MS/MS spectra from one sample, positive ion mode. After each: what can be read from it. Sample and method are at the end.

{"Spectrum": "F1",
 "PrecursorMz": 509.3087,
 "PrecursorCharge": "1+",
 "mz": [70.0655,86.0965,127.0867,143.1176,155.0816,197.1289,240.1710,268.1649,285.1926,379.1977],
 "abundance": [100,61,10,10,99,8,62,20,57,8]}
By mass alone: 155.0816 C7H11N2O2+, 143.1176 C7H15N2O+, 127.0867 C6H11N2O+, 86.0965 C5H12N+, 70.0655 C4H8N+. Tentative formulas, best first: C24H41N6O6+ (88% of fragment height). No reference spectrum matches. Retention 5.8 min.

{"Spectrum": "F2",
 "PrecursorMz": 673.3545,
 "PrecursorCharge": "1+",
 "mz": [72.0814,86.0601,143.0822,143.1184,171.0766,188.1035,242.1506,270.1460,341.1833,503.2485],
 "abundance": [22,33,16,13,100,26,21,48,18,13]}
Likely formula C28H48N8O11 ([M+H]+, ion C28H49N8O11+). Retention 3.6 min.
Assigned peaks: 72.0814 C4H10N+; 86.0601 C4H8NO+; 143.0822 C6H11N2O2+; 143.1184 C7H15N2O+; 171.0766 C7H11N2O3+; 188.1035 C7H14N3O3+; 242.1506 C11H20N3O3+

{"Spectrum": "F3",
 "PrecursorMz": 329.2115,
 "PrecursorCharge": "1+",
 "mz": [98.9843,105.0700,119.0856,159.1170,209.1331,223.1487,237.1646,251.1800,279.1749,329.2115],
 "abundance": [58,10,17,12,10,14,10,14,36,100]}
The ion is C21H29O3+. Retention 10.4 min.
Assigned peaks: 105.0700 C8H9+; 119.0856 C9H11+; 159.1170 C12H15+; 209.1331 C16H17+; 223.1487 C17H19+; 237.1646 C18H21+ loss of C3H8O3; 251.1800 C19H23+ loss of C2H6O3; 279.1749 C20H23O+ loss of CH6O2; 329.2115 C21H29O3+ (precursor)

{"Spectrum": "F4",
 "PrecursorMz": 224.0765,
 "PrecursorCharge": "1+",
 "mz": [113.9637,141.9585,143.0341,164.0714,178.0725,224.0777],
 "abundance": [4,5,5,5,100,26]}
Ion formula probably C7H14NO7+. This spectrum alone may not be enough to confirm it. Retention 1.1 min.

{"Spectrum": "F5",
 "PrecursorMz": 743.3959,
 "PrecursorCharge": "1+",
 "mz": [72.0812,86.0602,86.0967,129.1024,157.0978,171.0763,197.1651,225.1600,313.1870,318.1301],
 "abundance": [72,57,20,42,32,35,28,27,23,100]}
By mass alone: 171.0763 C7H11N2O3+, 157.0978 C7H13N2O2+, 129.1024 C6H13N2O+, 86.0967 C5H12N+, 86.0602 C4H8NO+, 72.0812 C4H10N+. No formula scored well. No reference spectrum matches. Retention 4.2 min.

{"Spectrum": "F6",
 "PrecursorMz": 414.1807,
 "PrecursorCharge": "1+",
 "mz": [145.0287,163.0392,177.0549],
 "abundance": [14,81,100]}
Tentative formulas, best first: C16H34NO7P2+ (78% of fragment height); C25H24N3O3+ (78% of fragment height). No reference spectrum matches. Retention 4.7 min.

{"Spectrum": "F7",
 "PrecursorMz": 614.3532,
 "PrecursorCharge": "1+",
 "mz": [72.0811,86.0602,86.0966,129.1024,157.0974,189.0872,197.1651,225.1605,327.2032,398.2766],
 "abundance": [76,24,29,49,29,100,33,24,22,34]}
Likely formula C27H47N7O9 ([M+H]+, ion C27H48N7O9+). Retention 4.1 min.
Assigned peaks: 72.0811 C4H10N+; 86.0602 C4H8NO+; 86.0966 C5H12N+; 129.1024 C6H13N2O+; 157.0974 C7H13N2O2+; 189.0872 C7H13N2O4+; 197.1651 C11H21N2O+; 225.1605 C12H21N2O2+; 327.2032 C15H27N4O4+

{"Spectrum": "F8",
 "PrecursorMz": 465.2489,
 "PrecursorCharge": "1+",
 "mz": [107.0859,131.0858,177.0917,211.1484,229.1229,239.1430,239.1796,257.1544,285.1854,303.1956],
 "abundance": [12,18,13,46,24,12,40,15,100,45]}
Neutral losses: C6H10O5 to 303.1956, C6H12O6 to 285.1854. Tentative formulas, best first: C25H37O8+ (100% of fragment height). The first would be C25H36O8 as [M+H]+. If C25H37O8+: main product ions: 303.1956 C19H27O3+, 285.1854 C19H25O2+, 257.1544 C17H21O2+, 239.1796 C18H23+, 239.1430 C17H19O+, 229.1229 C15H17O2+, 211.1484 C16H19+, 177.0917 C11H13O2+, 131.0858 C10H11+, 107.0859 C8H11+. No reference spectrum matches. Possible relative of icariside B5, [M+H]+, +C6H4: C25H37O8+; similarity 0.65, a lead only. Retention 5.2 min.

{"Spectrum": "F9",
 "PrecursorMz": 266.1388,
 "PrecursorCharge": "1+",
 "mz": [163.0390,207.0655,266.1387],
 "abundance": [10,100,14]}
Likely Caffeoylcholine, C[N+](C)(C)CCOC(=O)C=Cc1ccc(O)c(O)c1 or a close isomer (C14H20NO4, [M]+). Retention 1.5 min.
Assigned peaks: 163.0390 C9H7O3+; 207.0655 C11H11O4+ loss of C3H9N; 266.1387 C14H20NO4+ (precursor)
Structure candidates for C14H20NO4 [M]+, most likely first: Caffeoylcholine, C[N+](C)(C)CCOC(=O)C=Cc1ccc(O)c(O)c1: 0.33; none of these: 0.67

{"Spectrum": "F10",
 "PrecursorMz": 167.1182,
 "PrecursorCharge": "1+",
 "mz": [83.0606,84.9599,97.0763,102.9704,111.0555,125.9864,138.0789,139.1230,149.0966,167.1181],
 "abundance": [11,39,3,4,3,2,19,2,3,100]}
Likely formula C9H14N2O ([M+H]+, ion C9H15N2O+). Retention 5.0 min.

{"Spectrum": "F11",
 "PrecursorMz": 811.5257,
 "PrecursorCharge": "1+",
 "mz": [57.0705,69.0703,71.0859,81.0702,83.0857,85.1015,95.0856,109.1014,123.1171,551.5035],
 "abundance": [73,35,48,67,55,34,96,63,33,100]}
By mass alone: 123.1171 C9H15+, 109.1014 C8H13+, 95.0856 C7H11+, 85.1015 C6H13+, 83.0857 C6H11+, 81.0702 C6H9+, 71.0859 C5H11+, 69.0703 C5H9+, 57.0705 C4H9+. No formula scored well. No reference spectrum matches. Retention 14.0 min.

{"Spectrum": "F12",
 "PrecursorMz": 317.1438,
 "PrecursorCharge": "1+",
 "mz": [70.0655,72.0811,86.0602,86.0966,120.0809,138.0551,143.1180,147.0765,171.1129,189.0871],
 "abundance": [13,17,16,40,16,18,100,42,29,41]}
By mass alone: 171.1129 C8H15N2O2+, 147.0765 C5H11N2O3+, 143.1180 C7H15N2O+, 138.0551 C7H8NO2+, 120.0809 C8H10N+, 86.0966 C5H12N+, 86.0602 C4H8NO+, 72.0811 C4H10N+, 70.0655 C4H8N+. No formula scored well. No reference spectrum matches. Retention 0.6 min.

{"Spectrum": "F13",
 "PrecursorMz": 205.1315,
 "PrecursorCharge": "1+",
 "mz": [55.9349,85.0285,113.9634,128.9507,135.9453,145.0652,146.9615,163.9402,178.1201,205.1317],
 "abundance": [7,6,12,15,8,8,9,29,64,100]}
The ion is C10H18N2NaO+. Another ion of the same compound would help confirm this. Retention 5.8 min.

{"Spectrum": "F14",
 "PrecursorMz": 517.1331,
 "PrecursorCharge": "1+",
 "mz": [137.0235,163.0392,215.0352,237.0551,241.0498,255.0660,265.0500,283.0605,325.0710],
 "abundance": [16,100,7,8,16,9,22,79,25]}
Tentatively Isochlorogenic acid A, O=C(C=Cc1ccc(O)c(O)c1)OC1CC(O)(C(=O)O)CC(OC(=O)C=Cc2ccc(O)c(O)c2)C1O or a related isomer (C25H24O12, [M+H]+). Retention 5.1 min.
Assigned peaks: 137.0235 C7H5O3+; 163.0392 C9H7O3+; 237.0551 C15H9O3+; 241.0498 C14H9O4+; 255.0660 C15H11O4+; 265.0500 C16H9O4+; 283.0605 C16H11O5+; 325.0710 C18H13O6+
Structure candidates for C25H24O12 [M+H]+, most likely first: O=C(C=Cc1ccc2c(c1)OC(=O)CC(c1ccc(O)c(O)c1)O2)OC1CC(O)(C(=O)O)CC(O)C1O (in silico): 0.08; Cynarin, O=C(C=Cc1ccc(O)c(O)c1)OC1CC(OC(=O)C=Cc2ccc(O)c(O)c2)(C(=O)O)CC(O)C1O: 0.07; 3,4-di-O-caffeoylquinic acid, O=C(C=Cc1ccc(O)c(O)c1)OC1CC(O)(C(=O)O)CC(O)C1OC(=O)C=Cc1ccc(O)c(O)c1: 0.06; Isochlorogenic acid A, O=C(C=Cc1ccc(O)c(O)c1)OC1CC(O)(C(=O)O)CC(OC(=O)C=Cc2ccc(O)c(O)c2)C1O: 0.05; none of these: 0.74

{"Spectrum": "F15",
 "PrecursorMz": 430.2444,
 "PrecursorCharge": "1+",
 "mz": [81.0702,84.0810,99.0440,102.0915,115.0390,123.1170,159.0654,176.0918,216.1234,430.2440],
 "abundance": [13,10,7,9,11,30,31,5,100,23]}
Likely COC(=O)CCC(=O)OCCN1C(C)(C)CC(OC(=O)CCC(=O)OC)CC1(C)C (C21H35NO8, [M+H]+). Likely class: Carboxylic acids and derivatives. Retention 4.6 min.
Assigned peaks: 81.0702 C6H9+; 84.0810 C5H10N+ tetrahydropyridinium (piperidine type); 99.0440 C5H7O2+; 102.0915 C5H12NO+; 115.0390 C5H7O3+; 123.1170 C9H15+; 159.0654 C7H11O4+; 176.0918 C7H14NO4+; 216.1234 C10H18NO4+; 430.2440 C21H36NO8+ (precursor)
Structure candidates for C21H35NO8 [M+H]+, most likely first: COC(=O)CCC(=O)OCCN1C(C)(C)CC(OC(=O)CCC(=O)OC)CC1(C)C: 0.78; none of these: 0.22

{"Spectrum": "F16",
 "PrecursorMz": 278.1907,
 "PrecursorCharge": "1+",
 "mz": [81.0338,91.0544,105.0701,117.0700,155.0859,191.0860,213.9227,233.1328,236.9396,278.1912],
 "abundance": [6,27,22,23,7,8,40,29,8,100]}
The ion is C20H24N+. Likely class: Dibenzocycloheptenes. Retention 1.5 min.
Assigned peaks: 91.0544 C7H7+; 105.0701 C8H9+; 117.0700 C9H9+; 155.0859 C12H11+; 191.0860 C15H11+ loss of C5H13N; 233.1328 C18H17+ loss of C2H7N; 278.1912 C20H24N+ (precursor)

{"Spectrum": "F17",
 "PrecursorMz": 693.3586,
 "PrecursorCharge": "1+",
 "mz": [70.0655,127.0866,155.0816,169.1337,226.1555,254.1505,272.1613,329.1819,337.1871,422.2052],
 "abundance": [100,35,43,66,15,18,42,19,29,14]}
Likely formula C31H48N8O10 ([M+H]+, ion C31H49N8O10+). Likely class: Polypeptides. Retention 4.7 min.
Assigned peaks: 70.0655 C4H8N+; 127.0866 C6H11N2O+; 155.0816 C7H11N2O2+; 169.1337 C9H17N2O+; 226.1555 C11H20N3O2+; 254.1505 C12H20N3O3+
Structure candidates for C31H48N8O10 [M+H]+, most likely first: CC(C)C(NC(=O)C1CCCN1C(=O)CNC(=O)C1CCC(=O)N1)C(=O)NCC(=O)N1CCCC1C(=O)NC(C(=O)NCC(=O)O)C(C)C (in silico): 0.14; none of these: 0.86

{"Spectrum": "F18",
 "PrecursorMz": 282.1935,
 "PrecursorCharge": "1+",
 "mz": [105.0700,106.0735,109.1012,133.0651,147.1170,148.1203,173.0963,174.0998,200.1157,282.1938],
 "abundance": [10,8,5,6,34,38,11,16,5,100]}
Ion formula probably C20H25O+. The selected precursor is its M+1 isotope peak. Retention 11.2 min.

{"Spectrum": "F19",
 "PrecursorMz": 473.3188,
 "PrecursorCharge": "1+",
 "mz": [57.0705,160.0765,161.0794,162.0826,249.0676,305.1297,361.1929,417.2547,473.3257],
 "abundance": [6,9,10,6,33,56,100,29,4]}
Likely formula C29H45O3P ([M+H]+, ion C29H46O3P+). Likely class: Benzene and substituted derivatives. Retention 12.5 min.
Assigned peaks: 57.0705 C4H9+; 249.0676 C13H14O3P+; 305.1297 C17H22O3P+; 361.1929 C21H30O3P+; 417.2547 C25H38O3P+ loss of C4H8
Structure candidates for C29H45O3P [M+H]+, most likely first: CC(C)(C)c1ccc(OP(C)(=O)Oc2ccc(C(C)(C)C)cc2C(C)(C)C)c(C(C)(C)C)c1: 0.25; bis(2,4-ditert-butylphenyl) methyl phosphite, COP(Oc1ccc(C(C)(C)C)cc1C(C)(C)C)Oc1ccc(C(C)(C)C)cc1C(C)(C)C: 0.14; Cc1cc(C(C)(C)C)c(OP(O)Oc2ccc(C(C)(C)C)cc2C(C)(C)C)c(C(C)(C)C)c1: 0.11; none of these: 0.50

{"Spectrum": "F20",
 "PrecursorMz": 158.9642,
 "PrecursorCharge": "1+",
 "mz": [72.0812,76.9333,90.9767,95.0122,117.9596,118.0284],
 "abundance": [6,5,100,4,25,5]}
Likely inorganic or metal-containing ion. Retention 14.0 min.

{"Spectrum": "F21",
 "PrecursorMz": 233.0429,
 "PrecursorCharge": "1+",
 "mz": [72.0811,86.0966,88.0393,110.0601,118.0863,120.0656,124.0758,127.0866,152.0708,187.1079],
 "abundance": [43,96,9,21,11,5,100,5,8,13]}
By mass alone: 88.0393 C3H6NO2+, 72.0811 C4H10N+. No formula scored well. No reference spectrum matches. Retention 0.6 min.

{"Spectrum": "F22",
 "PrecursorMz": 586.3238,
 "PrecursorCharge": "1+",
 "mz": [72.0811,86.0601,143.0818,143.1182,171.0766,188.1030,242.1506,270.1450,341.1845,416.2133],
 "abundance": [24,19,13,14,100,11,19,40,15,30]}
By mass alone: 171.0766 C7H11N2O3+, 143.1182 C7H15N2O+, 143.0818 C6H11N2O2+, 86.0601 C4H8NO+, 72.0811 C4H10N+. Tentative formulas, best first: C30H44N5O7+ (100% of fragment height). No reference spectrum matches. Retention 3.5 min.

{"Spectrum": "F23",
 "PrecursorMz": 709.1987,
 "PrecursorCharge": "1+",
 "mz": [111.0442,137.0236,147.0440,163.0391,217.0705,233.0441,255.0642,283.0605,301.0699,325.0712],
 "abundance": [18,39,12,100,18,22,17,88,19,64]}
Likely formula C32H36O18 ([M+H]+, ion C32H37O18+). This scan alone may not settle the call. Retention 4.0 min.
Assigned peaks: 111.0442 C6H7O2+; 137.0236 C7H5O3+; 147.0440 C9H7O2+; 163.0391 C9H7O3+; 217.0705 C9H13O6+; 233.0441 C12H9O5+; 283.0605 C16H11O5+; 301.0699 C16H13O6+; 325.0712 C18H13O6+

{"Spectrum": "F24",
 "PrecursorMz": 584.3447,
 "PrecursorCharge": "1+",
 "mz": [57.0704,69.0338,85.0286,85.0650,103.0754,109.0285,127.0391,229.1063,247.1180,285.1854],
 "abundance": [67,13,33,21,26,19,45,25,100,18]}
Tentatively C=C1C2CCC3C4(C)CC(OC5OC(COC(=O)CC(C)C)C(O)C(O)C5O)CC(C(=O)O)C4CCC3(C2)C1O or a related isomer (C30H46O10, [M+NH4]+). Likely class: Prenol lipids. Retention 7.8 min.
Assigned peaks: 57.0704 C4H9+; 69.0338 C4H5O+; 85.0286 C4H5O2+; 85.0650 C5H9O+; 103.0754 C5H11O2+; 109.0285 C6H5O2+; 127.0391 C6H7O3+; 229.1063 C11H17O5+; 247.1180 C11H19O6+; 285.1854 C19H25O2+
Structure candidates for C30H46O10 [M+NH4]+, most likely first: C=C1C2CCC3C4(C)CC(OC5OC(COC(=O)CC(C)C)C(O)C(O)C5O)CC(C(=O)O)C4CCC3(C2)C1O: 0.31; C=C1C2CCC3C4(C)CC(OC5OC(CO)C(O)C(O)C5OC(=O)CC(C)C)CC(C(=O)O)C4CCC3(C2)C1O: 0.30; none of these: 0.39

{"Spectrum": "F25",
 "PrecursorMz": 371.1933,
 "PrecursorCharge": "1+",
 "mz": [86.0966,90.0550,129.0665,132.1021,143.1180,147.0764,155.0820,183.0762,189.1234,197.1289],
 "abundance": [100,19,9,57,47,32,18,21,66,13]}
Ion formula probably C16H27N4O6+. Retention 4.0 min.
Assigned peaks: 86.0966 C5H12N+; 90.0550 C3H8NO2+; 129.0665 C5H9N2O2+; 132.1021 C6H14NO2+; 143.1180 C7H15N2O+; 147.0764 C5H11N2O3+; 155.0820 C7H11N2O2+; 183.0762 C8H11N2O3+; 189.1234 C8H17N2O3+; 197.1289 C10H17N2O2+

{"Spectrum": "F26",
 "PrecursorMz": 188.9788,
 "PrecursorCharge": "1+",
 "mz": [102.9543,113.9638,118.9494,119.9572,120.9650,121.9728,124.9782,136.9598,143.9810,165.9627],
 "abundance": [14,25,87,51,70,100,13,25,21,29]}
Likely inorganic or metal-containing ion. Retention 14.1 min.

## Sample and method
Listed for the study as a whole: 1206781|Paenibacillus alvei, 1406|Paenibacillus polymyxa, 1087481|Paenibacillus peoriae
MS platform: Q Exactive
Material: spent coffee grounds
Extract: methanol-water 1:1
Method: C18 positive mode Q Exactive
Time: 0 days
Treatment: uninoculated control
Data set: Paenibacillus in spent coffee grounds
Repository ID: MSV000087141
